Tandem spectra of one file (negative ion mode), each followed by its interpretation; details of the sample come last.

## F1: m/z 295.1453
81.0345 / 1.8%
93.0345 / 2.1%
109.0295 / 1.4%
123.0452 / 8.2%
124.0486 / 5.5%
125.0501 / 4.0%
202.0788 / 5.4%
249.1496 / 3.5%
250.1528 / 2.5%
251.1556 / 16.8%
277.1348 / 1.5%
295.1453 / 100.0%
C18H19N2O2-; most likely C18H20N2O2 as [M-H]-. No structure assigned.
Fragment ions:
- 81.0345: C5H5O-
- 93.0345: C6H5O-
- 109.0295: C6H5O2- loss of C12H14N2
- 123.0452: C7H7O2- loss of C11H12N2
- 251.1556: C17H19N2- loss of CO2
- 277.1348: C18H17N2O- loss of H2O
- 295.1453: precursor

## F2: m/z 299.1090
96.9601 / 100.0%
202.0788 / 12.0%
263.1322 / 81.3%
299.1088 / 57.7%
Best ion formula, uncertain: C12H24ClO4S-.
Fragment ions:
- 96.9601: HO4S-
- 263.1322: C12H23O4S- loss of HCl
- 299.1088: precursor

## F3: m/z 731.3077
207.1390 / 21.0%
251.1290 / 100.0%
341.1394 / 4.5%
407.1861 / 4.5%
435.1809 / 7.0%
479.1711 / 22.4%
Formula candidates: C41H47O12- 0.80. Top candidate: [M-H]- of C41H48O12. If C41H47O12-: peaks explained: 479.1711 C27H27O8-, 435.1809 C26H27O6-, 407.1861 C25H27O5-, 341.1394 C20H21O5-, 251.1290 C14H19O4-, 207.1390 C13H19O2-. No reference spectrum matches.
